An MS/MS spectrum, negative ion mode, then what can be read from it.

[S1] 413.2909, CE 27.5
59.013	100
C23H41O6-; most likely C23H42O6 as [M-H]-. No structure assigned.

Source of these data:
Source given for the study: Vachellia farnesiana
Acquired on: Q Exactive
Study: Reference metabolome of Vachellia farnesiana, several tissues, redundant spectra removed
